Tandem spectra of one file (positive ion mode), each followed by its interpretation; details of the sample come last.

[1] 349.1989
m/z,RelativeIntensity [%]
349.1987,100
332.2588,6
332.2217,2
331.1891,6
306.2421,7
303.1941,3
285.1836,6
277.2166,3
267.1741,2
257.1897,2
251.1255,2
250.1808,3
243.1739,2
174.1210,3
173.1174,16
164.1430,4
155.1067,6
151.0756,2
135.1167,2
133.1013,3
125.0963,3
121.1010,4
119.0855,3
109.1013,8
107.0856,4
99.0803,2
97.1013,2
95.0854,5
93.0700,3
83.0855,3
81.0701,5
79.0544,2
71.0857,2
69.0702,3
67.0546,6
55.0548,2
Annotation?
Ion formula C20H29O5+; adduct and structure open. A better scan would help confirm this. Confidence 0.93. Elutes at 3.3 min.
Peak formulas, by exact mass: 55.0548: C4H7+ | 67.0546: C5H7+ | 69.0702: C5H9+ | 71.0857: C5H11+ | 79.0544: C6H7+ | 81.0701: C6H9+ | 83.0855: C6H11+ | 93.0700: C7H9+ | 95.0854: C7H11+ | 97.1013: C7H13+ | 99.0803: C6H11O+ | 107.0856: C8H11+ | 109.1013: C8H13+ | 119.0855: C9H11+ | 121.1010: C9H13+ | 125.0963: C8H13O+ | 133.1013: C10H13+ | 135.1167: C10H15+ | 151.0756: C9H11O2+ | 155.1067: C9H15O2+ | 173.1174: C9H17O3+ | 243.1739: C17H23O+ | 257.1897: C18H25O+ | 267.1741: C19H23O+ | 277.2166: C18H29O2+ | 285.1836: C19H25O2+ | 303.1941: C19H27O3+ | 331.1891: C20H27O4+ | 349.1987: precursor

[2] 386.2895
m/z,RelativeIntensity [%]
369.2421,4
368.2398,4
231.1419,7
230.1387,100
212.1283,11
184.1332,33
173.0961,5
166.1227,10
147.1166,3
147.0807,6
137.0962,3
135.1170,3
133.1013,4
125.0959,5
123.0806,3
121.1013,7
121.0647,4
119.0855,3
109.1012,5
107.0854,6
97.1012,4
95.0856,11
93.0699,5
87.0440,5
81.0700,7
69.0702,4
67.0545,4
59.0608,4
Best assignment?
Tentative composition C21H40NO5+. Confidence 0.65. Elutes at 3.3 min.
Peak formulas, by exact mass: 67.0545: C5H7+ | 81.0700: C6H9+ | 87.0440: C4H7O2+ | 93.0699: C7H9+ | 95.0856: C7H11+ | 97.1012: C7H13+ | 107.0854: C8H11+ | 109.1012: C8H13+ | 121.1013: C9H13+ | 125.0959: C8H13O+ | 147.0807: C10H11O+ | 166.1227: C10H16NO+ | 173.0961: C12H13O+ | 184.1332: C10H18NO2+ | 212.1283: C11H18NO3+ | 230.1387: C11H20NO4+

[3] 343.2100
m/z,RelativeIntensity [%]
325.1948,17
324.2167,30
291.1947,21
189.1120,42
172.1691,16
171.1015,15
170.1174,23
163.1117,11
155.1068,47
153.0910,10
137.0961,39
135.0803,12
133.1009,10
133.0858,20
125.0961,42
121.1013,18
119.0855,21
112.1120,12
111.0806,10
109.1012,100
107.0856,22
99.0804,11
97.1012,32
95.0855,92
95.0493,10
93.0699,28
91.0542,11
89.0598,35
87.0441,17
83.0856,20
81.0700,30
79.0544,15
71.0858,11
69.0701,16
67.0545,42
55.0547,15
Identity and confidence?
Low-mass fragments fit 155.1068 C9H15O2+, 133.1009 C10H13+, 121.1013 C9H13+, 119.0855 C9H11+, 112.1120 C7H14N+, 111.0806 C7H11O+, 109.1012 C8H13+, 107.0856 C8H11+, 97.1012 C7H13+, 95.0855 C7H11+, 95.0493 C6H7O+, 93.0699 C7H9+, 91.0542 C7H7+, 89.0598 C4H9O2+, 87.0441 C4H7O2+, 83.0856 C6H11+, 81.0700 C6H9+, 79.0544 C6H7+, 71.0858 C5H11+, 69.0701 C5H9+, 67.0545 C5H7+, 55.0547 C4H7+. Commonly read as 89.0598 (polyethylene glycol unit), though other structures fit. No formula scored well. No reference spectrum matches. Elutes at 3.3 min.

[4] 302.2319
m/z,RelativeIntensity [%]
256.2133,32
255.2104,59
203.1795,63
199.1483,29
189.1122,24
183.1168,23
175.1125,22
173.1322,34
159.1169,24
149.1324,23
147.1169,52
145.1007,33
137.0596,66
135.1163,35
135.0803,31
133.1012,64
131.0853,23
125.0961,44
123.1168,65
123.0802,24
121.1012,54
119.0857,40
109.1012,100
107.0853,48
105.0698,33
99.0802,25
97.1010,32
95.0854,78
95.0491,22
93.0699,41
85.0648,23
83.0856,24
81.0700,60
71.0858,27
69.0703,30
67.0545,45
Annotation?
Tentative composition C16H32NO4+. Confidence 0.82. Elutes at 3.3 min.
Peak formulas, by exact mass: 67.0545: C5H7+ | 69.0703: C5H9+ | 71.0858: C5H11+ | 81.0700: C6H9+ | 83.0856: C6H11+ | 85.0648: C5H9O+ | 93.0699: C7H9+ | 95.0491: C6H7O+ | 95.0854: C7H11+ | 97.1010: C7H13+ | 99.0802: C6H11O+ | 105.0698: C8H9+ | 107.0853: C8H11+ | 109.1012: C8H13+ | 119.0857: C9H11+ | 121.1012: C9H13+ | 123.0802: C8H11O+ | 123.1168: C9H15+ | 125.0961: C8H13O+ | 131.0853: C10H11+ | 133.1012: C10H13+ | 135.0803: C9H11O+ | 135.1163: C10H15+ | 137.0596: C8H9O2+ | 145.1007: C11H13+ | 147.1169: C11H15+ | 149.1324: C11H17+ | 159.1169: C12H15+ | 173.1322: C13H17+ | 189.1122: C9H17O4+ | 199.1483: C15H19+ | 203.1795: C15H23+

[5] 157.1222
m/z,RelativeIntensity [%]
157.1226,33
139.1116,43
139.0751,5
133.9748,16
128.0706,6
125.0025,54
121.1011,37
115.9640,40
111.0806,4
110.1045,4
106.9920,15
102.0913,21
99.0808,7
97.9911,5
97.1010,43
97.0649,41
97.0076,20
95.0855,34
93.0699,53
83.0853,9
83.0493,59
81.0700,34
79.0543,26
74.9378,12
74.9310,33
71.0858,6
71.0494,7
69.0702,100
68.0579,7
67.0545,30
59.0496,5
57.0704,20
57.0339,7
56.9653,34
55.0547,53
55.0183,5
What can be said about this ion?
Ion C9H17O2+, likely [M+H]+ of C9H16O2; structure open. Confidence 0.71. Elutes at 3.3 min.
Possible structures for C9H16O2 [M+H]+ (probability): Delta-nonalactone, CCCCC1CCCC(=O)O1 (10%) | not listed (90%)
Peak formulas, by exact mass: 55.0183: C3H3O+ | 55.0547: C4H7+ | 57.0339: C3H5O+ | 57.0704: C4H9+ | 59.0496: C3H7O+ | 67.0545: C5H7+ | 69.0702: C5H9+ | 71.0494: C4H7O+ | 71.0858: C5H11+ | 79.0543: C6H7+ | 81.0700: C6H9+ | 83.0493: C5H7O+ | 83.0853: C6H11+ | 93.0699: C7H9+ | 95.0855: C7H11+ | 97.0649: C6H9O+ | 97.1010: C7H13+ | 99.0808: C6H11O+ | 111.0806: C7H11O+ | 121.1011: C9H13+ | 139.1116: C9H15O+ | 157.1226: precursor

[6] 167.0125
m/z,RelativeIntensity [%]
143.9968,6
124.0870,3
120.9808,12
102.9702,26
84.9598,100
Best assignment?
Likely inorganic or metal-containing ion. Confidence 0.80. Elutes at 3.3 min.

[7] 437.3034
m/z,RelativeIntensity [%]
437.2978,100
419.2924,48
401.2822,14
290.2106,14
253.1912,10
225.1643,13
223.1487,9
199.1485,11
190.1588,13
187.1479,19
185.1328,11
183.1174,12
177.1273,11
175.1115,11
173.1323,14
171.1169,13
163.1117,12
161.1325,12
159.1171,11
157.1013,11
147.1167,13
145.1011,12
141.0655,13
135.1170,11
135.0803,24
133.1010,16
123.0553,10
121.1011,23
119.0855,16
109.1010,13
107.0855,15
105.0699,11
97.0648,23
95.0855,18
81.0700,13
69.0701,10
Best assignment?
Precursor loses H2O to 419.2924, 2 H2O to 401.2822. Low-mass fragments fit 173.1323 C13H17+, 171.1169 C13H15+, 161.1325 C12H17+, 159.1171 C12H15+, 157.1013 C12H13+, 147.1167 C11H15+, 145.1011 C11H13+, 141.0655 C6H9N2O2+, 135.1170 C10H15+, 133.1010 C10H13+, 121.1011 C9H13+, 119.0855 C9H11+, 109.1010 C8H13+, 107.0855 C8H11+, 105.0699 C8H9+, 95.0855 C7H11+, 81.0700 C6H9+, 69.0701 C5H9+. Candidate ion formulas, none certain: C21H45N2O5S+ (100% of fragment height). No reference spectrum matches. Elutes at 3.4 min.

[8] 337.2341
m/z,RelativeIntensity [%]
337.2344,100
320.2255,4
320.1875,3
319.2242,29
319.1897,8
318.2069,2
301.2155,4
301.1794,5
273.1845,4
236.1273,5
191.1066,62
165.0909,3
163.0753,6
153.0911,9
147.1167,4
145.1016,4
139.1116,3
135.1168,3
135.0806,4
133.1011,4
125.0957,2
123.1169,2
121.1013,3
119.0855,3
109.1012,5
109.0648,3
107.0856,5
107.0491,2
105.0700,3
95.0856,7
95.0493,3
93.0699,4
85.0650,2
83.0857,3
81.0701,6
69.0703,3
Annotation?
Ion formula C18H34NaO4+; adduct and structure open. A better scan would help confirm this. Elutes at 3.4 min.

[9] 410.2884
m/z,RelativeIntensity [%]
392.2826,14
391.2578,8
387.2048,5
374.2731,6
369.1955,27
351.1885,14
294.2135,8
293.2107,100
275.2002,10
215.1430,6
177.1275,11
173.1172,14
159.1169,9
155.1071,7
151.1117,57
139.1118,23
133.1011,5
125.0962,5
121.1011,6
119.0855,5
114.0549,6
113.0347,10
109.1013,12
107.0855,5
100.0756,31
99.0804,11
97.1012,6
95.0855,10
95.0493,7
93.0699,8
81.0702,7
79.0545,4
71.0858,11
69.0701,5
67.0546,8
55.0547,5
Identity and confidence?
Ion C23H40NO5+, likely [M+H]+ of C23H39NO5; structure open. Confidence 0.84. Elutes at 3.4 min.
Peak formulas, by exact mass: 55.0547: C4H7+ | 67.0546: C5H7+ | 69.0701: C5H9+ | 71.0858: C5H11+ | 79.0545: C6H7+ | 81.0702: C6H9+ | 93.0699: C7H9+ | 95.0493: C6H7O+ | 95.0855: C7H11+ | 97.1012: C7H13+ | 99.0804: C6H11O+ | 100.0756: C5H10NO+ | 107.0855: C8H11+ | 109.1013: C8H13+ | 114.0549: C5H8NO2+ | 119.0855: C9H11+ | 121.1011: C9H13+ | 125.0962: C8H13O+ | 133.1011: C10H13+ | 139.1118: C9H15O+ | 151.1117: C10H15O+ | 155.1071: C9H15O2+ | 159.1169: C12H15+ | 173.1172: C9H17O3+ | 177.1275: C12H17O+ | 215.1430: C15H19O+ | 275.2002: C18H27O2+ | 293.2107: C18H29O3+

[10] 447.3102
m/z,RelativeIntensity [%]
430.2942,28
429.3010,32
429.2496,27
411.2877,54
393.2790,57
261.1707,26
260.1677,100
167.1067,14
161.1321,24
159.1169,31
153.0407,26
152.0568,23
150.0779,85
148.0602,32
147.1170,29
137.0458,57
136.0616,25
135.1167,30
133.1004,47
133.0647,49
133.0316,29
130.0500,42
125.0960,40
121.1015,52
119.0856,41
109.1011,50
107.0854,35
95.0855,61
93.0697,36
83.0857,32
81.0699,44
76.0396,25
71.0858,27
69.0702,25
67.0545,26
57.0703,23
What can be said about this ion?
Precursor loses H2O to 429.3010, 3 H2O to 393.2790. Low-mass fragments fit 161.1321 C12H17+, 159.1169 C12H15+, 147.1170 C11H15+, 135.1167 C10H15+, 133.1004 C10H13+, 130.0500 C5H8NO3+, 121.1015 C9H13+, 119.0856 C9H11+, 109.1011 C8H13+, 107.0854 C8H11+, 95.0855 C7H11+, 93.0697 C7H9+, 83.0857 C6H11+, 81.0699 C6H9+, 76.0396 C2H6NO2+, 71.0858 C5H11+, 69.0702 C5H9+, 67.0545 C5H7+, 57.0703 C4H9+. No formula scored well. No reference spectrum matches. Elutes at 3.4 min.

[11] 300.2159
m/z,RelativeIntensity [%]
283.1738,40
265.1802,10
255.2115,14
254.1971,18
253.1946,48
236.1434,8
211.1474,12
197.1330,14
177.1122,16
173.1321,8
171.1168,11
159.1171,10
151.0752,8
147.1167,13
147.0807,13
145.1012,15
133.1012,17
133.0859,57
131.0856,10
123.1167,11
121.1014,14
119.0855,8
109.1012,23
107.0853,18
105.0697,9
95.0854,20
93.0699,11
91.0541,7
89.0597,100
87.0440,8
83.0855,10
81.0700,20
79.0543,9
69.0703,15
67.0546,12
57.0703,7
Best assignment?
Ion C16H30NO4+, likely [M+NH4]+ of C16H26O4; structure open. Confidence 0.76. Elutes at 3.4 min.
Peak formulas, by exact mass: 57.0703: C4H9+ | 67.0546: C5H7+ | 69.0703: C5H9+ | 79.0543: C6H7+ | 81.0700: C6H9+ | 83.0855: C6H11+ | 87.0440: C4H7O2+ | 91.0541: C7H7+ | 93.0699: C7H9+ | 95.0854: C7H11+ | 105.0697: C8H9+ | 107.0853: C8H11+ | 109.1012: C8H13+ | 119.0855: C9H11+ | 121.1014: C9H13+ | 123.1167: C9H15+ | 131.0856: C10H11+ | 133.1012: C10H13+ | 145.1012: C11H13+ | 147.0807: C10H11O+ | 147.1167: C11H15+ | 151.0752: C9H11O2+ | 159.1171: C12H15+ | 171.1168: C13H15+ | 173.1321: C13H17+ | 197.1330: C15H17+ | 211.1474: C16H19+ | 265.1802: C16H25O3+

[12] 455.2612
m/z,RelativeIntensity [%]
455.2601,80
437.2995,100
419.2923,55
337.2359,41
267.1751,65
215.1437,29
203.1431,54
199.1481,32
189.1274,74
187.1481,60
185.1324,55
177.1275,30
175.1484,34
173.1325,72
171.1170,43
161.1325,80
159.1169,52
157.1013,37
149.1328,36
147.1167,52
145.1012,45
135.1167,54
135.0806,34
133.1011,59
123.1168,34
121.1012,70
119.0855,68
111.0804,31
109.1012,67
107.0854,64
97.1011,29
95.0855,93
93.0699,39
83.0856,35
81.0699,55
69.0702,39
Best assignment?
Tentative composition C22H40NaO8+. This ion alone may not settle the call. Confidence 0.70. Elutes at 3.4 min.
Peak formulas, by exact mass: 69.0702: C5H9+ | 81.0699: C6H9+ | 83.0856: C6H11+ | 93.0699: C7H9+ | 95.0855: C7H11+ | 97.1011: C7H13+ | 107.0854: C8H11+ | 109.1012: C8H13+ | 111.0804: C7H11O+ | 119.0855: C9H11+ | 121.1012: C9H13+ | 123.1168: C9H15+ | 133.1011: C10H13+ | 135.0806: C9H11O+ | 135.1167: C10H15+ | 145.1012: C11H13+ | 147.1167: C11H15+ | 149.1328: C11H17+ | 157.1013: C12H13+ | 159.1169: C12H15+ | 161.1325: C12H17+ | 171.1170: C13H15+ | 173.1325: C13H17+ | 175.1484: C13H19+ | 177.1275: C12H17O+ | 185.1324: C14H17+ | 187.1481: C14H19+ | 189.1274: C13H17O+ | 199.1481: C15H19+ | 203.1431: C14H19O+ | 215.1437: C15H19O+ | 267.1751: C19H23O+ | 455.2601: precursor

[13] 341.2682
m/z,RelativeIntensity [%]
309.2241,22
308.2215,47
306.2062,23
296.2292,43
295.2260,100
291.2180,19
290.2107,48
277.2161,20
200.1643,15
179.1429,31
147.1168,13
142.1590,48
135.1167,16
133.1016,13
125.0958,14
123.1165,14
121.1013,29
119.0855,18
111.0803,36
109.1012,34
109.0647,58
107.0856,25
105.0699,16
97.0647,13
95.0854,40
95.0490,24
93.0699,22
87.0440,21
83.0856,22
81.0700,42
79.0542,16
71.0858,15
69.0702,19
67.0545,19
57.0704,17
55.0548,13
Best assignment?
Tentative composition C20H37O4+. Confidence 0.83. Elutes at 3.4 min.
Peak formulas, by exact mass: 55.0548: C4H7+ | 57.0704: C4H9+ | 67.0545: C5H7+ | 69.0702: C5H9+ | 71.0858: C5H11+ | 79.0542: C6H7+ | 81.0700: C6H9+ | 83.0856: C6H11+ | 87.0440: C4H7O2+ | 93.0699: C7H9+ | 95.0490: C6H7O+ | 95.0854: C7H11+ | 97.0647: C6H9O+ | 105.0699: C8H9+ | 107.0856: C8H11+ | 109.0647: C7H9O+ | 109.1012: C8H13+ | 111.0803: C7H11O+ | 119.0855: C9H11+ | 121.1013: C9H13+ | 123.1165: C9H15+ | 125.0958: C8H13O+ | 133.1016: C10H13+ | 135.1167: C10H15+ | 147.1168: C11H15+ | 179.1429: C12H19O+ | 277.2161: C18H29O2+ | 295.2260: C18H31O3+

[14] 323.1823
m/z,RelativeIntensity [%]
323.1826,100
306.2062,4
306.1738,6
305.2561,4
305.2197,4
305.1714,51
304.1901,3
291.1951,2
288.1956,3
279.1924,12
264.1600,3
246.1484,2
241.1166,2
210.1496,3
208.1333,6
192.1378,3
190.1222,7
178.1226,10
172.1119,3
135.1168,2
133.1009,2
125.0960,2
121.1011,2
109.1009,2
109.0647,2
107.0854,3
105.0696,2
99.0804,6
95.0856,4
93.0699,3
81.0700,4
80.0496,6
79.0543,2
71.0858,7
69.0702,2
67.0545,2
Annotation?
Tentative composition C16H28NaO5+. Confidence 0.64. Elutes at 3.5 min.
Peak formulas, by exact mass: 71.0858: C5H11+ | 79.0543: C6H7+ | 81.0700: C6H9+ | 93.0699: C7H9+ | 95.0856: C7H11+ | 99.0804: C6H11O+ | 107.0854: C8H11+ | 109.0647: C7H9O+ | 109.1009: C8H13+ | 121.1011: C9H13+ | 135.1168: C10H15+ | 279.1924: C15H28NaO3+ | 305.1714: C16H26NaO4+ | 323.1826: precursor

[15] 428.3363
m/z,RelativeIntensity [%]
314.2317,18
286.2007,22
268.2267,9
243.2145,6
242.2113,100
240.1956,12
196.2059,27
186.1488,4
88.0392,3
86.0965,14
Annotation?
Tentative composition C24H46NO5+. A better scan would help confirm this. Confidence 0.64. Elutes at 3.5 min.
Peak formulas, by exact mass: 196.2059: C13H26N+ | 240.1956: C14H26NO2+ | 242.2113: C14H28NO2+ | 268.2267: C16H30NO2+ | 286.2007: C15H28NO4+ | 314.2317: C17H32NO4+

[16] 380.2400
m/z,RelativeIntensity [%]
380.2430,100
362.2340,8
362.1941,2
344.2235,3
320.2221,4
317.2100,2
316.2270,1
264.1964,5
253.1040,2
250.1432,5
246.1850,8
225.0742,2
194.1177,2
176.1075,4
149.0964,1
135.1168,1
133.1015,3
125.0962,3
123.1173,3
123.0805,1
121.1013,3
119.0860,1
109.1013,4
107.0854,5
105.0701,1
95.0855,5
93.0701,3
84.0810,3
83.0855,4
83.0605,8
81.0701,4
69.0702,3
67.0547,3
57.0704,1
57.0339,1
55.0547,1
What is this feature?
Tentative composition C21H34NO5+. A better scan would help confirm this. Confidence 0.63. Elutes at 3.5 min.
Peak formulas, by exact mass: 55.0547: C4H7+ | 57.0339: C3H5O+ | 57.0704: C4H9+ | 67.0547: C5H7+ | 69.0702: C5H9+ | 81.0701: C6H9+ | 83.0855: C6H11+ | 93.0701: C7H9+ | 95.0855: C7H11+ | 105.0701: C8H9+ | 107.0854: C8H11+ | 109.1013: C8H13+ | 119.0860: C9H11+ | 121.1013: C9H13+ | 123.0805: C8H11O+ | 123.1173: C9H15+ | 125.0962: C8H13O+ | 133.1015: C10H13+ | 135.1168: C10H15+ | 149.0964: C10H13O+ | 176.1075: C11H14NO+ | 194.1177: C11H16NO2+ | 246.1850: C16H24NO+ | 250.1432: C14H20NO3+ | 264.1964: C16H26NO2+ | 316.2270: C20H30NO2+ | 317.2100: C20H29O3+ | 320.2221: C19H30NO3+ | 344.2235: C21H30NO3+ | 362.2340: C21H32NO4+ | 380.2430: precursor

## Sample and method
Source given for the study: environmental samples
MS platform: Q Exactive
Preparation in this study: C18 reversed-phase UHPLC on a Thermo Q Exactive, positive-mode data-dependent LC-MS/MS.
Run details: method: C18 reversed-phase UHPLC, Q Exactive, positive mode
Data set: EMP 500 Metabolomics
Accession: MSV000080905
